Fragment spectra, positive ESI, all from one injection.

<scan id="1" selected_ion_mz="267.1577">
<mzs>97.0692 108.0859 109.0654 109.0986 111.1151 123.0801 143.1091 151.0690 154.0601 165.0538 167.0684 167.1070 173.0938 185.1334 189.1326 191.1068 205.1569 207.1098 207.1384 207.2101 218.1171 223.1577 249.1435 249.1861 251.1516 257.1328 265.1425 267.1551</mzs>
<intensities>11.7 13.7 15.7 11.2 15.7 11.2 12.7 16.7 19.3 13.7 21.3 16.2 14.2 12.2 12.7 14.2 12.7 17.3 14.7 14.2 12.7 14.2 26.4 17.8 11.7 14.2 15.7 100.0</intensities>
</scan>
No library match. No formula scored well. Mass differences fit C2H4O2 to 207.1384. Small ions: 111.1151 C8H15+. Observed at 216 s.

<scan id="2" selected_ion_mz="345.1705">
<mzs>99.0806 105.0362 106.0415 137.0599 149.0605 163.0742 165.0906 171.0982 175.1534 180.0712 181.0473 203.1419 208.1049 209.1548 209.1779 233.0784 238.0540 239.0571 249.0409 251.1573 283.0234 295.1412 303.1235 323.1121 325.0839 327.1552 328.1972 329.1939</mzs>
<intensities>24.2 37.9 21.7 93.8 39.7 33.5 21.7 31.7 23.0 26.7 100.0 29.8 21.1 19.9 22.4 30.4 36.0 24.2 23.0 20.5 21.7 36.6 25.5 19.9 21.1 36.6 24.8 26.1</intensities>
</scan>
Likely formula C20H24O5 ([M+H]+, ion C20H25O5+). Much of the strong signal is not assigned to this ion. Observed at 197 s.

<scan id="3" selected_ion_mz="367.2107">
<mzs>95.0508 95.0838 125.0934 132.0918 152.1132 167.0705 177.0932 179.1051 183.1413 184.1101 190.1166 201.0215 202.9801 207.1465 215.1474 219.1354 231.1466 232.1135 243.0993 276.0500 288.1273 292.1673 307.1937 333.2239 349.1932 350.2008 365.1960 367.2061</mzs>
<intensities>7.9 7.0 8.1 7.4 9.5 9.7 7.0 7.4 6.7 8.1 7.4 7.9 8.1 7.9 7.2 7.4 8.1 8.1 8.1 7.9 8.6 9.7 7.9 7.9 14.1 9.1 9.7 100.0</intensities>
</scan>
Ion formula probably C18H32NaO6+. Another ion of the same compound would help confirm this. Observed at 195 s.

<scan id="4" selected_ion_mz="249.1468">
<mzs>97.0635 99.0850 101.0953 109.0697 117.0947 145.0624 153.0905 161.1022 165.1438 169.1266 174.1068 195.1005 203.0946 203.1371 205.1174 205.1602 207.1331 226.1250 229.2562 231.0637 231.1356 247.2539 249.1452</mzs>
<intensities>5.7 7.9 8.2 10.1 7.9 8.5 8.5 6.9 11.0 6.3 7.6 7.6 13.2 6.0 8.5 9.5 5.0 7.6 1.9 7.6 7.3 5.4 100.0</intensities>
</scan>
Ion formula probably C13H22NaO3+. Another ion of the same compound would help confirm this. Observed at 204 s.

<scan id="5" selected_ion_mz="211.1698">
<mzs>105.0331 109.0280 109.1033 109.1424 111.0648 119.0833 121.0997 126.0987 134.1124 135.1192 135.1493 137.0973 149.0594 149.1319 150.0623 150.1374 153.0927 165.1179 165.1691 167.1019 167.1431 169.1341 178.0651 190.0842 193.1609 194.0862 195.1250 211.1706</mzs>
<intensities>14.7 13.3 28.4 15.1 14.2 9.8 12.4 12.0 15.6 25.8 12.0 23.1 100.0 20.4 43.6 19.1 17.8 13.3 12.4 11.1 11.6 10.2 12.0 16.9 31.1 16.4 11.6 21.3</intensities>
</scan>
Ion formula probably C13H23O2+. Much of the strong signal is not assigned to this ion. Observed at 217 s.

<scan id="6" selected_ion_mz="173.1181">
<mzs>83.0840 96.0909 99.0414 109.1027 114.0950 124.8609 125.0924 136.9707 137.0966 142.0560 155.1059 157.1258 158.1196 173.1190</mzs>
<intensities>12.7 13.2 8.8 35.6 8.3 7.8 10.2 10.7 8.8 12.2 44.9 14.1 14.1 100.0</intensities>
<assignment>"C6H11+ (loss of C3H6O3)" "" "" "C8H13+ (loss of CH2O2 + H2O)" "" "" "" "" "C9H13O+ (loss of 2 H2O)" "" "C9H15O2+ (loss of H2O)" "" "" "precursor"</assignment>
</scan>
Likely formula C9H16O3 ([M+H]+, ion C9H17O3+). (p = 0.71). Observed at 201 s.
Candidates for C9H16O3 [M+H]+, with the chance of each: Hexacyclonate, O=C(O)CC1(CO)CCCCC1: 11%; 3-hydroxy-5-methyl-5-(2-methylpropyl)oxolan-2-one, CC(C)CC1(C)CC(O)C(=O)O1: 4%; 3-[(1R)-1-hydroxybutyl]-3-methyloxolan-2-one, CCCC(O)C1(C)CCOC1=O: 3%; something else: 82%

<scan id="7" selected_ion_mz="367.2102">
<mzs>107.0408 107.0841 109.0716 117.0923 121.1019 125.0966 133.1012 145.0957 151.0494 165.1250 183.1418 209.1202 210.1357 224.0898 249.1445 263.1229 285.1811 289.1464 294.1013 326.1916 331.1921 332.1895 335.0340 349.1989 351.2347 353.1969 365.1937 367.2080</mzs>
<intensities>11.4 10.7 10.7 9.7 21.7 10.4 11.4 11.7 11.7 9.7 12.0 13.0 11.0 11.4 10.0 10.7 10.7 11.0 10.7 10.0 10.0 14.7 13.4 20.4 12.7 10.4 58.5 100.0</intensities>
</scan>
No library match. No formula scored well. Mass differences fit H2O to 349.1989, 2 H2O to 331.1921. Small ions: 145.0957 C6H13N2O2+, 121.1019 C9H13+. Observed at 208 s.

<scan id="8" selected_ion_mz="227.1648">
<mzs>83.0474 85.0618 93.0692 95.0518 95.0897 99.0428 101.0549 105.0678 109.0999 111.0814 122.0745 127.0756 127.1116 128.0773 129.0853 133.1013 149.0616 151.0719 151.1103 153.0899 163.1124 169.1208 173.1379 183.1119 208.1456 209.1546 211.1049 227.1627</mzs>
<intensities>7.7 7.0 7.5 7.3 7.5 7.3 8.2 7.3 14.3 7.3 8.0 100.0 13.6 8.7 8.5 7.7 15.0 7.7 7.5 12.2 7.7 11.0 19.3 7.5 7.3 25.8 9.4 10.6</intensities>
<assignment>"C5H7O+ (loss of C8H16O2)" "" "C7H9+ (loss of C6H14O3)" "" "" "C5H7O2+ (loss of C8H16O)" "" "" "C8H13+ (loss of C5H10O3)" "C7H11O+ (loss of C6H12O2)" "" "C7H11O2+ (loss of C6H12O)" "C8H15O+ (loss of C5H8O2)" "" "" "C10H13+ (loss of C3H10O3)" "" "" "C10H15O+ (loss of C3H8O2)" "C9H13O2+ (loss of C4H10O)" "C11H15O+ (loss of C2H8O2)" "C10H17O2+ (loss of C3H6O)" "" "" "" "C13H21O2+ (loss of H2O)" "" "precursor"</assignment>
</scan>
Ion formula probably C13H23O3+. (p = 0.73). Observed at 213 s.
Candidates for C13H22O3 [M+H]+, with the chance of each: Colomitide B, CCC(C)C(=O)C1COC2(C)OCC1C2C: 10%; something else: 90%

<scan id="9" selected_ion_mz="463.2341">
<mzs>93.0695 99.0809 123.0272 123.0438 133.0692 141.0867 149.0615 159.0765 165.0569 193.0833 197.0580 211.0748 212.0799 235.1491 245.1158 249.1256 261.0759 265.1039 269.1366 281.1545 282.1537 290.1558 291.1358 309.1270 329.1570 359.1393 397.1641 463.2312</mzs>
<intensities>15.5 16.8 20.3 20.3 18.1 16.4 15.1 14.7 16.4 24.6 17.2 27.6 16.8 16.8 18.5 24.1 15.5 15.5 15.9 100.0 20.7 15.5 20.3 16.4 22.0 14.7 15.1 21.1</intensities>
<assignment>"C7H9+" "C6H11O+" "C3H7O5+" "C7H7O2+" "" "" "C9H9O2+" "" "" "" "C13H9O2+" "C14H11O2+" "" "C18H19+" "C15H17O3+" "C18H17O+" "C14H13O5+" "" "C14H21O5+ (loss of C11H14O3)" "C19H21O2+ (loss of C6H14O6)" "" "" "" "" "" "" "C23H25O6+ (loss of C2H10O2)" "precursor"</assignment>
</scan>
Likely formula C25H34O8 ([M+H]+, ion C25H35O8+). This scan alone may not settle the call. (p = 0.92). Observed at 219 s.

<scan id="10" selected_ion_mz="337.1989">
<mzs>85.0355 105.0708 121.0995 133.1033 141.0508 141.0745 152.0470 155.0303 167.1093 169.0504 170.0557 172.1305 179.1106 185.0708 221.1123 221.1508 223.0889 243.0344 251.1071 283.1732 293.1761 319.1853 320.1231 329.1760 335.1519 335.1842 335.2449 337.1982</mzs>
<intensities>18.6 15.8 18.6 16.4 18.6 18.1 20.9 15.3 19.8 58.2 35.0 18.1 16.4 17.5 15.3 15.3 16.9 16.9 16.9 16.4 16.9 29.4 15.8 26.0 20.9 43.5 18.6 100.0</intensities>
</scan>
Ion formula probably C17H30NaO5+. The call may need more than this one scan. Observed at 212 s.

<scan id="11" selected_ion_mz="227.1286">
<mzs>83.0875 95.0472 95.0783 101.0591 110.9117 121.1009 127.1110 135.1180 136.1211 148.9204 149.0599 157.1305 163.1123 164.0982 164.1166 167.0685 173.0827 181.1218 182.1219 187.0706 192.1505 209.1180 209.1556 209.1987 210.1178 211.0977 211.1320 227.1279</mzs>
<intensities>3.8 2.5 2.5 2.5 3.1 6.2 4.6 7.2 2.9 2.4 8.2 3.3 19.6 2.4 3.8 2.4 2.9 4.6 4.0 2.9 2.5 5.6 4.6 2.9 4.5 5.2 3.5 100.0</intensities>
<assignment>"" "" "" "C5H9O2+ (loss of C7H10O2)" "" "C9H13+ (loss of C3H6O4)" "C8H15O+ (loss of C4H4O3)" "C10H15+ (loss of C2H4O4)" "" "" "C9H9O2+ (loss of C3H10O2)" "" "C11H15O+ (loss of CH2O2 + H2O)" "" "" "C9H11O3+ (loss of C3H8O)" "C8H13O4+ (loss of C4H6)" "C11H17O2+ (loss of CH2O2)" "" "" "" "C12H17O3+ (loss of H2O)" "" "" "" "C11H15O4+ (loss of CH4)" "" "precursor"</assignment>
</scan>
Ion formula probably C12H19O4+. (p = 0.81). Observed at 221 s.

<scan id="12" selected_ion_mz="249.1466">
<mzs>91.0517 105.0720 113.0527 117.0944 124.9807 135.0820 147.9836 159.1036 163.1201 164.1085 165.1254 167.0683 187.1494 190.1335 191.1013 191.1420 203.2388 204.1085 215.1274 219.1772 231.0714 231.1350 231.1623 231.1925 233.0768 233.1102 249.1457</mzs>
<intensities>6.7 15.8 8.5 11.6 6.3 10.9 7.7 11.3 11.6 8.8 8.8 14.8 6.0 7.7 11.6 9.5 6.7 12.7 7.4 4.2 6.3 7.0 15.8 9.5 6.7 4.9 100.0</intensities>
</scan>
Ion formula probably C13H22NaO3+. Another ion of the same compound would help confirm this. Observed at 214 s.

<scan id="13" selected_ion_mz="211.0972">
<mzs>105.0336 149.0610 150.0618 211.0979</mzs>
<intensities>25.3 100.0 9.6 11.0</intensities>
<assignment>"C7H5O+ benzoyl" "C9H9O2+ (piece *CCOC(=O)c1ccccc1)" "" "precursor"</assignment>
</scan>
[M+H]+ of C11H14O4, probably 2-(2-Hydroxyethoxy)ethyl benzoate, O=C(OCCOCCO)c1ccccc1. Class: Benzene and substituted derivatives. This scan alone may not settle the call. (p = 0.76). Observed at 199 s.
Candidates for C11H14O4 [M+H]+, with the chance of each: 2-(2-Hydroxyethoxy)ethyl benzoate, O=C(OCCOCCO)c1ccccc1: 76%; something else: 24%

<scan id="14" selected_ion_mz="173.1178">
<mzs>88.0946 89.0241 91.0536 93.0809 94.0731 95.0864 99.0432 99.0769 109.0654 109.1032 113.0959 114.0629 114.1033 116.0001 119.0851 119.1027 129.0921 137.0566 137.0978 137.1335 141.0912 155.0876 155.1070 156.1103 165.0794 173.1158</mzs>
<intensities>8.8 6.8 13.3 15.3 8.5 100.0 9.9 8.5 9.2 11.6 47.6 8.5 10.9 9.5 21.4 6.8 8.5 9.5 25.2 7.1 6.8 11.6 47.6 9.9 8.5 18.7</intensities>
<assignment>"" "C3H5O3+ (loss of C6H12)" "C7H7+ (loss of C2H10O3)" "" "" "C7H11+ (loss of C2H6O3)" "C5H7O2+ (loss of C4H10O)" "" "C7H9O+ (loss of C2H8O2)" "C8H13+ (loss of CH2O2 + H2O)" "C7H13O+ (loss of C2H4O2)" "" "" "" "C9H11+ (loss of 3 H2O)" "" "C7H13O2+ (loss of C2H4O)" "" "C9H13O+ (loss of 2 H2O)" "" "C8H13O2+ (loss of CH4O)" "" "C9H15O2+ (loss of H2O)" "" "" "precursor"</assignment>
</scan>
Likely formula C9H16O3 ([M+H]+, ion C9H17O3+). (p = 0.88). Observed at 216 s.

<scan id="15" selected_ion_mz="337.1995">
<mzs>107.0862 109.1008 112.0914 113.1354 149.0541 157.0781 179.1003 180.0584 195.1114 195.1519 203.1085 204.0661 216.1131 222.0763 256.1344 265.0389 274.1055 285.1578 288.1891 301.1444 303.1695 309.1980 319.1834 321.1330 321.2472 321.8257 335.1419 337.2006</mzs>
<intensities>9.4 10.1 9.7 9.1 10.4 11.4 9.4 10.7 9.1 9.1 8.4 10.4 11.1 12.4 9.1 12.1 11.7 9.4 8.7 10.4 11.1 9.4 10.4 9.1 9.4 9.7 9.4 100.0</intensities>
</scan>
Ion formula probably C17H30NaO5+. Another ion of the same compound would help confirm this. Observed at 222 s.

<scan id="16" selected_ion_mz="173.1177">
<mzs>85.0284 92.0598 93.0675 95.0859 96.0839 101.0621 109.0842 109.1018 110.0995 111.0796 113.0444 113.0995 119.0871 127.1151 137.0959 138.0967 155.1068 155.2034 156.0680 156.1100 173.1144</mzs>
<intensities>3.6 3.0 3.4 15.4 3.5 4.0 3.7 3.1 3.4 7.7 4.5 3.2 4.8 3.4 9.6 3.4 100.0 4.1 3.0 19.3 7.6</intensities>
<assignment>"" "" "" "C7H11+ (loss of C2H6O3)" "" "" "" "" "" "C7H11O+ (loss of C2H6O2)" "" "" "C9H11+ (loss of 3 H2O)" "" "C9H13O+ (loss of 2 H2O)" "" "C9H15O2+ (loss of H2O)" "" "" "" ""</assignment>
</scan>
Likely formula C9H16O3 ([M+H]+, ion C9H17O3+). This scan alone may not settle the call. (p = 0.92). Observed at 225 s.
Candidates for C9H16O3 [M+H]+, with the chance of each: Hexacyclonate, O=C(O)CC1(CO)CCCCC1: 22%; 6-(2-hydroxybutyl)oxan-2-one, CCC(O)CC1CCCC(=O)O1: 8%; FA 9:1+1O, O=CCCCCCCCC(=O)O: 7%; 8-oxo-nonanoic acid, CC(=O)CCCCCCC(=O)O: 6%; something else: 57%

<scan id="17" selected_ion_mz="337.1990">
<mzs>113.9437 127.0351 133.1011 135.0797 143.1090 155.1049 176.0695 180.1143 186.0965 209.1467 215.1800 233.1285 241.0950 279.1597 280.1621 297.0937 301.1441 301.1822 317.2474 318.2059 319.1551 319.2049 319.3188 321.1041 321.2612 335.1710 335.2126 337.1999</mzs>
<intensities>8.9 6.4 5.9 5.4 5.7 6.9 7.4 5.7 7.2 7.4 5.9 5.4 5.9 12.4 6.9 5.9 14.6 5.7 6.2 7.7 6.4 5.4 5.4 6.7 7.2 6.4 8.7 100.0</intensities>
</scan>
Ion formula probably C17H30NaO5+. Another ion of the same compound would help confirm this. Observed at 223 s.

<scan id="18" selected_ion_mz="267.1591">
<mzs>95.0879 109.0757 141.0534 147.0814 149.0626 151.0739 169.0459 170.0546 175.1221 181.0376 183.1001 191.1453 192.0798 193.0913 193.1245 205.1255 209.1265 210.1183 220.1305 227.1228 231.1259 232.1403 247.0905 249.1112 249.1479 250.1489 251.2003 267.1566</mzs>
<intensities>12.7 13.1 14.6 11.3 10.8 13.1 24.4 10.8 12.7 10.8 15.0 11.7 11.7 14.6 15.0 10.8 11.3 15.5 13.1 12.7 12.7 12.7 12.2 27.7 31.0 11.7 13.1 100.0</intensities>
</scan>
Ion formula probably C15H23O4+. Much of the strong signal is not assigned to this ion. Observed at 215 s.

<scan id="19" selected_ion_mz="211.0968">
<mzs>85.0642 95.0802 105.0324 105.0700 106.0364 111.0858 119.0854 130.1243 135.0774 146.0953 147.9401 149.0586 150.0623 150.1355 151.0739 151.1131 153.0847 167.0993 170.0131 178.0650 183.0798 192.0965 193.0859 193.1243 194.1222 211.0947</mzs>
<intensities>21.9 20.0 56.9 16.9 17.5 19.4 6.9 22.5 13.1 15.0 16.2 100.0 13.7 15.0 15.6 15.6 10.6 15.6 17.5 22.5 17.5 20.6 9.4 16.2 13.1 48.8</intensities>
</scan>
Likely formula C11H14O4 ([M+H]+, ion C11H15O4+). Observed at 208 s.

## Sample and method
Acquired on: maXis
This injection: run type: blank; method: reverse phase C18, positive ESI, Maxis Impact II
Data set: Lululemon clothes study
Keywords: clothes, beauty
MassIVE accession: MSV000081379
